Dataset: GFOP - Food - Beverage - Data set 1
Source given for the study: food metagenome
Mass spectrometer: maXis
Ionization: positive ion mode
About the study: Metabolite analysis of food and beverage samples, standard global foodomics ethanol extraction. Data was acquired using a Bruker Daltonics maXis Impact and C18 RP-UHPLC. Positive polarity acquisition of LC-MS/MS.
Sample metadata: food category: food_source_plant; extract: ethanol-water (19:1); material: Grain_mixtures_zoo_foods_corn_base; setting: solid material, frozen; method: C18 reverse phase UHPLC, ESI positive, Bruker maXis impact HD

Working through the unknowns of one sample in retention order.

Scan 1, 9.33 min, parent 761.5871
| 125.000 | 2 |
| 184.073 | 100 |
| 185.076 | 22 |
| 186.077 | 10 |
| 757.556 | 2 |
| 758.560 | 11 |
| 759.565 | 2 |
Likely the lipid PC 34:1 (C42H82NO8P, [M+H]+). The selected precursor is its M+1 isotope peak.

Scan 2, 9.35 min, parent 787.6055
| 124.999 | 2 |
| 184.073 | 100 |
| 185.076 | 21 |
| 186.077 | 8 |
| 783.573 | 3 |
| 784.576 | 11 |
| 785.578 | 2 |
Composition C44H85NO8P+; not identified further. The selected precursor is its M+1 isotope peak.

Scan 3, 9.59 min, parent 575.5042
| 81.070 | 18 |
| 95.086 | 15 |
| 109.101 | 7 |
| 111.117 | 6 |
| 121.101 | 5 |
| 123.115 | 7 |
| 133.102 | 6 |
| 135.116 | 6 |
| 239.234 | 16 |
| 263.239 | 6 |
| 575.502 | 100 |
Best ion formula, uncertain: C37H67O4+.
Annotated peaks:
- 81.070: C6H9+
- 95.086: C7H11+
- 109.101: C8H13+
- 111.117: C8H15+
- 121.101: C9H13+
- 135.116: C10H15+
- 575.502: C37H67O4+ (precursor)

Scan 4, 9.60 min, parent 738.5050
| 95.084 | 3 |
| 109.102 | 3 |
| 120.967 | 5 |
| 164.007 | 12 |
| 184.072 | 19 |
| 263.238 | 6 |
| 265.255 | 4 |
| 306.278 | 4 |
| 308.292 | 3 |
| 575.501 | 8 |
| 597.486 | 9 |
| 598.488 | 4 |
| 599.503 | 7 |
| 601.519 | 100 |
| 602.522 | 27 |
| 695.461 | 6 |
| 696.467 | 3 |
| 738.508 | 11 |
Best ion formula, uncertain: C39H74NNaO8P+.
Annotated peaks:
- 120.967: C2H2O4P+
- 164.007: C2H8NNaO4P+
- 263.238: C18H31O+
- 695.461: C37H69NaO8P+ (C2H5N lost)
- 738.508: C39H74NNaO8P+ (precursor)

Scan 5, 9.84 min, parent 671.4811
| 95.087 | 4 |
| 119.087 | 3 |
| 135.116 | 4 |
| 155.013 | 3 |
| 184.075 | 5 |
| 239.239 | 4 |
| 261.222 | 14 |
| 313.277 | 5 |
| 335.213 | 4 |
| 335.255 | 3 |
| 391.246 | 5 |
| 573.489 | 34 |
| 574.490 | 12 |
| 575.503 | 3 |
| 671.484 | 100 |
Best ion formula, uncertain: C39H68NaO7+.
Annotated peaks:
- 135.116: C10H15+
- 261.222: C18H29O+
- 573.489: C37H65O4+ (C2H3NaO3 lost)
- 671.484: C39H68NaO7+ (precursor)

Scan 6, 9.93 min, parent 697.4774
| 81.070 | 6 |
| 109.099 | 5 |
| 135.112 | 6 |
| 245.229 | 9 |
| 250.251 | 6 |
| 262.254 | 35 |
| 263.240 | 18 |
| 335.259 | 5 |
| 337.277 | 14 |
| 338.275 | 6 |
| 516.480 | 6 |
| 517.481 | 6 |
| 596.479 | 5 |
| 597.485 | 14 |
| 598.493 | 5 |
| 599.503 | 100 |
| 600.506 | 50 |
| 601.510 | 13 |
Ion C39H70O8P+, likely [M+H]+ of C39H69O8P; structure open.
Annotated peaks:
- 81.070: C6H9+
- 335.259: C21H35O3+
- 517.481: C31H65O5+ (C8H5O3P lost)
- 597.485: C39H65O4+ (H5O4P lost)
- 599.503: C39H67O4+ (H3PO4 lost)
- 600.506: C39H68O4+•

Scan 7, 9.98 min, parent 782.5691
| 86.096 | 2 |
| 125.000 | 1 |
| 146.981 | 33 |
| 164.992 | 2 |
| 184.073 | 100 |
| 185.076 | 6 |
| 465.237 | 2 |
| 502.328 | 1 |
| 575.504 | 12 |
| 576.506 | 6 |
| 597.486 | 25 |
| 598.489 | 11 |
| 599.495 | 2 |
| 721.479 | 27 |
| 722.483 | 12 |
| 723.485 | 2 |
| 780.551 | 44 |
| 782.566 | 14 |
Best ion formula, uncertain: C44H81NO8P+.
Annotated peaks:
- 575.504: C37H67O4+
- 782.566: C44H81NO8P+ (precursor)

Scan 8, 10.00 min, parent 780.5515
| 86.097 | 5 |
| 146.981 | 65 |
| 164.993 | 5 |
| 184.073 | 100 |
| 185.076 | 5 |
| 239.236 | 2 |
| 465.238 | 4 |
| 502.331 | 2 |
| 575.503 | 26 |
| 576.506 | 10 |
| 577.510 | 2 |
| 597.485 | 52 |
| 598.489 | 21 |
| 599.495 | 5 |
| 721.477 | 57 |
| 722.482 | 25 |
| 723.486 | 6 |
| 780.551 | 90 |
Best ion formula, uncertain: C42H80NNaO8P+.
Annotated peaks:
- 86.097: C5H12N+
- 146.981: C2H5NaO4P+
- 721.477: C39H71NaO8P+ (C3H9N lost)
- 780.551: C42H80NNaO8P+ (precursor)

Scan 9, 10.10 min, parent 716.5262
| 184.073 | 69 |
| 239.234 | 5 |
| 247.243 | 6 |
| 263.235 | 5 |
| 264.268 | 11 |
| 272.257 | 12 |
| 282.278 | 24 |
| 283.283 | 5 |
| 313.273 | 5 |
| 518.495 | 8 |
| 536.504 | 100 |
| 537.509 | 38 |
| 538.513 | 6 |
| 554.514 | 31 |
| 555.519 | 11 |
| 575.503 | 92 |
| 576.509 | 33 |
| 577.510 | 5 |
Best ion formula, uncertain: C39H75NO8P+. A better scan would help confirm this.
Annotated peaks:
- 247.243: C18H31+
- 263.235: C18H31O+
- 264.268: C18H34N+
- 272.257: C16H34NO2+
- 282.278: C18H36NO+
- 313.273: C19H37O3+
- 518.495: C34H64NO2+ (C5H11O6P lost)
- 536.504: C34H66NO3+ (C5H9O5P lost)
- 554.514: C34H68NO4+ (C5H7O4P lost)
- 575.503: C37H67O4+ (C2H8NO4P lost)

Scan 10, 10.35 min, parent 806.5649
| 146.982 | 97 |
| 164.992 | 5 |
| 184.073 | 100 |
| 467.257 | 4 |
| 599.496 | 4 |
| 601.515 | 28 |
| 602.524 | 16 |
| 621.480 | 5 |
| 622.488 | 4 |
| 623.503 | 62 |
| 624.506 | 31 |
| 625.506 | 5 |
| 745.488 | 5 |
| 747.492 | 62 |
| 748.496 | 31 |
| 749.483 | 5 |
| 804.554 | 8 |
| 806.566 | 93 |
Best ion formula, uncertain: C44H82NNaO8P+.
Annotated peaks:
- 146.982: C2H5NaO4P+
- 164.992: C2H7NaO5P+
- 622.488: C35H70NNaO4P+ (C9H12O4 lost)
- 747.492: C41H73NaO8P+ (C3H9N lost)
- 748.496: C41H74NaO8P+•
- 806.566: C44H82NNaO8P+ (precursor)

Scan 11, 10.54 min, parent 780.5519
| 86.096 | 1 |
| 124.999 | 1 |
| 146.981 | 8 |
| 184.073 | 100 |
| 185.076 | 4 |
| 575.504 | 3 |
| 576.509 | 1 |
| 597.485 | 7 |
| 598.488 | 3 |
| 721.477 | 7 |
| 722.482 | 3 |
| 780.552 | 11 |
Best ion formula, uncertain: C42H80NNaO8P+. Class: Glycerophospholipids.
Annotated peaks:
- 146.981: C2H5NaO4P+
- 721.477: C39H71NaO8P+ (C3H9N lost)
- 780.552: C42H80NNaO8P+ (precursor)

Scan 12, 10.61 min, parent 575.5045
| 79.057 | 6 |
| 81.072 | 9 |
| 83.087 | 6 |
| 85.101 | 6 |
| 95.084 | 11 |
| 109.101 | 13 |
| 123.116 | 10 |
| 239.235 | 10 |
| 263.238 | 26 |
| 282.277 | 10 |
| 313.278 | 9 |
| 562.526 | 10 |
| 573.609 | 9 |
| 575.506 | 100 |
Composition C37H67O4+; not identified further. A better scan would help confirm this.

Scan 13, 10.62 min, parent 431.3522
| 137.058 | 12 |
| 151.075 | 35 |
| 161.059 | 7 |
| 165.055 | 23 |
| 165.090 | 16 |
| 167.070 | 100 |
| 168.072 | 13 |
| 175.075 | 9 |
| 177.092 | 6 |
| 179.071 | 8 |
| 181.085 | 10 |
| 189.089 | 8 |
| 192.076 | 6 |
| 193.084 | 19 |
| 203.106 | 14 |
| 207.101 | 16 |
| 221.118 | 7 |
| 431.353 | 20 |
Ion C28H47O3+, likely [M+H]+ of C28H46O3; structure open.
Possible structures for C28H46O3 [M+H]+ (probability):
- CC1=C(C)C2=C(CCC(C)(CCCC(C)CCCC(C)CCCC(C)C)O2)C(=O)C1=O, p=0.11
- CC(=CCC1=C(O)C(C)=C(C)C(=O)C1=O)CCCC(C)CCCC(C)CCCC(C)C, p=0.06
- Cc1c(O)cc2c(c1C)OC(C)(CCCC(C)CCCC(C)CCCC(C)C)CC2=O, p=0.05
- Cc1c(O)cc2c(c1C=O)OC(C)(CCCC(C)CCCC(C)CCCC(C)C)CC2, p=0.03
- something else, p=0.75
Annotated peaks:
- 137.058: C8H9O2+
- 151.075: C9H11O2+
- 161.059: C10H9O2+
- 165.055: C9H9O3+
- 165.090: C10H13O2+
- 167.070: C9H11O3+
- 175.075: C11H11O2+
- 179.071: C10H11O3+
- 181.085: C10H13O3+
- 189.089: C12H13O2+
- 193.084: C11H13O3+
- 203.106: C13H15O2+
- 207.101: C12H15O3+
- 221.118: C13H17O3+
- 431.353: C28H47O3+ (precursor)

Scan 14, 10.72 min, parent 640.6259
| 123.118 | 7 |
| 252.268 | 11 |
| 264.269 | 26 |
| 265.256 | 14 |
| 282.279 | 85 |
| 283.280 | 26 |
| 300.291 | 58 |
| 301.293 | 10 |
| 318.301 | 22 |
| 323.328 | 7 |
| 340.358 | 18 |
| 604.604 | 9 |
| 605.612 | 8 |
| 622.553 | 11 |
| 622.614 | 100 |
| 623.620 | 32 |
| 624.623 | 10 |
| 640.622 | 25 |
Likely the lipid Cer 40:0;O3 (C40H81NO4, [M+H]+).
Annotated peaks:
- 252.268: C17H34N+
- 264.269: C18H34N+
- 282.279: C18H36NO+
- 300.291: C18H38NO2+
- 318.301: C18H40NO3+
- 323.328: C22H43O+
- 340.358: C22H46NO+
- 604.604: C40H78NO2+ (2 H2O lost)
- 622.614: C40H80NO3+ (H2O lost)
- 640.622: C40H82NO4+ (precursor)

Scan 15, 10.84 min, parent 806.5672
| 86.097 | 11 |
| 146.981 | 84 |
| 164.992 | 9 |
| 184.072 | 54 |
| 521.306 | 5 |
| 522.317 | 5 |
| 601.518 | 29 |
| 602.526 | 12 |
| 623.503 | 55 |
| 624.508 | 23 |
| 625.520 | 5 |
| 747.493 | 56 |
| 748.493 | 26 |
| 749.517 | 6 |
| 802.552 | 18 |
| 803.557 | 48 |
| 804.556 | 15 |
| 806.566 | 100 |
Best ion formula, uncertain: C44H82NNaO8P+.
Annotated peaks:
- 86.097: C5H12N+
- 146.981: C2H5NaO4P+
- 164.992: C2H7NaO5P+
- 747.493: C41H73NaO8P+ (C3H9N lost)
- 748.493: C40H72NNaO8P+ (C4H10 lost)
- 806.566: C44H82NNaO8P+ (precursor)

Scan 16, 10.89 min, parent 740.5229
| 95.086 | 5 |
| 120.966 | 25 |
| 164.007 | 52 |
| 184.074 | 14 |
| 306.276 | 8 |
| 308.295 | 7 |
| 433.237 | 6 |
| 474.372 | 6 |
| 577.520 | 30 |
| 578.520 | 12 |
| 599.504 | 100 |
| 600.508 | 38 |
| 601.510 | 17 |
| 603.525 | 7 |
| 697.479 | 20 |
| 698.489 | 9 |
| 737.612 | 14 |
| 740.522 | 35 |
Best ion formula, uncertain: C41H75NO8P+. Class: Glycerophospholipids. A better scan would help confirm this.
Annotated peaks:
- 95.086: C7H11+
- 308.295: C20H38NO+
- 433.237: C21H38O7P+
- 474.372: C26H53NO4P+
- 577.520: C37H69O4+ (C4H6NO4P lost)
- 599.504: C39H67O4+ (C2H8NO4P lost)
- 697.479: C39H70O8P+ (C2H5N lost)
- 740.522: C41H75NO8P+ (precursor)

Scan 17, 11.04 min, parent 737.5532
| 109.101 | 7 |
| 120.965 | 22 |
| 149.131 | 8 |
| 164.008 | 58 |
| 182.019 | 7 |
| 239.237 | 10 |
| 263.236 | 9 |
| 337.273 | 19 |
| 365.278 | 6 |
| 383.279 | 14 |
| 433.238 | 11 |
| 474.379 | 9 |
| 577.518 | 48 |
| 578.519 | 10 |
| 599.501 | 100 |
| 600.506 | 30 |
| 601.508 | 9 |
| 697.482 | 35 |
By mass alone: 109.101 C8H13+. No formula scored well. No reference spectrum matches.

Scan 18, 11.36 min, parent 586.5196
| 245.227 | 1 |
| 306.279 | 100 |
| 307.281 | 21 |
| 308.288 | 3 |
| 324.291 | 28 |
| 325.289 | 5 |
Ion C38H68NO3+, likely [M+H]+ of C38H67NO3; structure open. Class: Fatty Acyls.
Possible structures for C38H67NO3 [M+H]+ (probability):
- CCCCCC=CCC=CCCCCCCCC(=O)NCCOC(=O)CCCCCCCC=CCC=CCCCCC (in silico), p=0.17
- CCCCCC=CCC=CCCCCCCCC(=O)N(CCO)C(=O)CCCCCCCC=CCC=CCCCCC, p=0.14
- something else, p=0.69
Annotated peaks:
- 306.279: C20H36NO+
- 324.291: C20H38NO2+
- 325.289: C24H37+

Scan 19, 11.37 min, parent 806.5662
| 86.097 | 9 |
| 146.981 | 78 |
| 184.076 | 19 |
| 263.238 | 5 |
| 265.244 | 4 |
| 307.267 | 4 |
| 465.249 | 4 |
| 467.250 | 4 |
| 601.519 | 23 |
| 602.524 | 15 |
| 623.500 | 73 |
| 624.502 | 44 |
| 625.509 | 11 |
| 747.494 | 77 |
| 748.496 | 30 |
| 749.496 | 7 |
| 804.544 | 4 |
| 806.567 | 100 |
Best ion formula, uncertain: C44H82NNaO8P+. Class: Glycerophospholipids.
Annotated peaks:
- 86.097: C5H12N+
- 146.981: C2H5NaO4P+
- 747.494: C41H73NaO8P+ (C3H9N lost)
- 806.567: C44H82NNaO8P+ (precursor)

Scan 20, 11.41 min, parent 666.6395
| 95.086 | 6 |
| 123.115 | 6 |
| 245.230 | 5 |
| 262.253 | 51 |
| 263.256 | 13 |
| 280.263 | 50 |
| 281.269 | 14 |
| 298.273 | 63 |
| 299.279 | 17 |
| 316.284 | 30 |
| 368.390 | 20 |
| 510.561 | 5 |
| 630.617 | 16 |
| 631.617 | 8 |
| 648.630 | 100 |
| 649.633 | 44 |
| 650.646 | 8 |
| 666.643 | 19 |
Tentatively the lipid Cer 42:1;O3 (C42H83NO4, [M+H]+).
Annotated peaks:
- 95.086: C7H11+
- 262.253: C18H32N+
- 280.263: C18H34NO+
- 298.273: C18H36NO2+
- 316.284: C18H38NO3+
- 368.390: C24H50NO+
- 510.561: C34H72NO+ (C8H12O3 lost)
- 630.617: C42H80NO2+ (2 H2O lost)
- 648.630: C42H82NO3+ (H2O lost)
- 666.643: C42H84NO4+ (precursor)

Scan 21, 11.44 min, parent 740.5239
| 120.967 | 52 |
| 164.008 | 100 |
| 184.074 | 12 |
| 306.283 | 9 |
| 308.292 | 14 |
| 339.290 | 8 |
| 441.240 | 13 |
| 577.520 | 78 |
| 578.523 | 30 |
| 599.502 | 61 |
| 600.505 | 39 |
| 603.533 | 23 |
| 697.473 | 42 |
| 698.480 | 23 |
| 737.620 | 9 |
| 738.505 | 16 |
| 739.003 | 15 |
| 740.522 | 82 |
Best ion formula, uncertain: C39H76NNaO8P+. Class: Glycerophospholipids.
Annotated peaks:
- 164.008: C2H8NNaO4P+
- 339.290: C21H39O3+
- 441.240: C21H39NaO6P+
- 577.520: C37H69O4+ (C2H7NNaO4P lost)
- 599.502: C37H68NaO4+ (C2H8NO4P lost)
- 600.505: C33H72NNaO4P+ (C6H4O4 lost)
- 603.533: C37H72NaO4+ (C2H4NO4P lost)
- 697.473: C37H71NaO8P+ (C2H5N lost)
- 740.522: C39H76NNaO8P+ (precursor)

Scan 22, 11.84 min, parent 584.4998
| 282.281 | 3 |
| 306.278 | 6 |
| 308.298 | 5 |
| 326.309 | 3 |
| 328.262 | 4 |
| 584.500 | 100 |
Best ion formula, uncertain: C36H67NNaO3+. Another ion of the same compound would help confirm this.
Annotated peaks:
- 282.281: C18H36NO+
- 328.262: C20H35NNaO+
- 584.500: C36H67NNaO3+ (precursor)

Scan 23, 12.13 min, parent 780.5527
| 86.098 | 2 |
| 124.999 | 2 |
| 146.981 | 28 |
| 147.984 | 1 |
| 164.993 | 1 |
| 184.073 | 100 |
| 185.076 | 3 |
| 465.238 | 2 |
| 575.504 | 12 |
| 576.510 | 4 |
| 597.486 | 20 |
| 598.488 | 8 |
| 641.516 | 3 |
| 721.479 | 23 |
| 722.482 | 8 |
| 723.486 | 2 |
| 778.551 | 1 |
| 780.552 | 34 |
Best ion formula, uncertain: C42H80NNaO8P+.
Annotated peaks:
- 146.981: C2H5NaO4P+
- 575.504: C37H67O4+
- 721.479: C39H71NaO8P+ (C3H9N lost)
- 780.552: C42H80NNaO8P+ (precursor)

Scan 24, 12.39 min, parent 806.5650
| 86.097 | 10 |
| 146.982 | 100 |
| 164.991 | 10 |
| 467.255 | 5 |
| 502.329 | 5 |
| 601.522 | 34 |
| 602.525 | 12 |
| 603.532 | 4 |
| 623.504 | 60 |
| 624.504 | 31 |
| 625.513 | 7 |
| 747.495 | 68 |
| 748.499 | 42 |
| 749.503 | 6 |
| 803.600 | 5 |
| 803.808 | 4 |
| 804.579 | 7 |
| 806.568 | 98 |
Best ion formula, uncertain: C44H82NNaO8P+.
Annotated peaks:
- 86.097: C5H12N+
- 146.982: C2H5NaO4P+
- 164.991: C2H7NaO5P+
- 624.504: C35H72NNaO4P+ (C9H10O4 lost)
- 747.495: C41H73NaO8P+ (C3H9N lost)
- 748.499: C41H74NaO8P+•
- 806.568: C44H82NNaO8P+ (precursor)

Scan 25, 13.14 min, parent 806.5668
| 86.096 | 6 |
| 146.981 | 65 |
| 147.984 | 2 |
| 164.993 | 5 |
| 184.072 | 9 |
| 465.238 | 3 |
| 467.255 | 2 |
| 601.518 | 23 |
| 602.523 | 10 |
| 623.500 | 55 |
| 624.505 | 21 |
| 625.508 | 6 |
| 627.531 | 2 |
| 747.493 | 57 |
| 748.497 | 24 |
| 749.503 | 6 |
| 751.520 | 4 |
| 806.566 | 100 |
Best ion formula, uncertain: C44H82NNaO8P+. Class: Glycerophospholipids.
Annotated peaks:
- 86.096: C5H12N+
- 146.981: C2H5NaO4P+
- 164.993: C2H7NaO5P+
- 465.238: C23H39NaO6P+
- 747.493: C41H73NaO8P+ (C3H9N lost)
- 806.566: C44H82NNaO8P+ (precursor)

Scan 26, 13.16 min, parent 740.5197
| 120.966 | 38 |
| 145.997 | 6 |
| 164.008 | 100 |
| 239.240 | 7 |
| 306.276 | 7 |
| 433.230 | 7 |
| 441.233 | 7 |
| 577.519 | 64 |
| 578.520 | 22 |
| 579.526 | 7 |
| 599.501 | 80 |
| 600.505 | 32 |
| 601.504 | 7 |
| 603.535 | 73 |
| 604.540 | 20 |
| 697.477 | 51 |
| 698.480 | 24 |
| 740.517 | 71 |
Composition C41H75NO8P+; not identified further. A better scan would help confirm this.
Annotated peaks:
- 577.519: C37H69O4+ (C4H6NO4P lost)
- 599.501: C39H67O4+ (C2H8NO4P lost)
- 603.535: C39H71O4+ (C2H4NO4P lost)
- 697.477: C39H70O8P+ (C2H5N lost)

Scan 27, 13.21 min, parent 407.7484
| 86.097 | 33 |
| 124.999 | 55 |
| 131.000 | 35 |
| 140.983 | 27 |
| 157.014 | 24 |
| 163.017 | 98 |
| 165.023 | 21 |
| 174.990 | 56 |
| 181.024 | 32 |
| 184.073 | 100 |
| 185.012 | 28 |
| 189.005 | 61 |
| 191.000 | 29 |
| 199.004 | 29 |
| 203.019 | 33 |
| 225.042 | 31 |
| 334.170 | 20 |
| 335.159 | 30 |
By mass alone: 86.097 C5H12N+. No formula scored well. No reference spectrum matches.
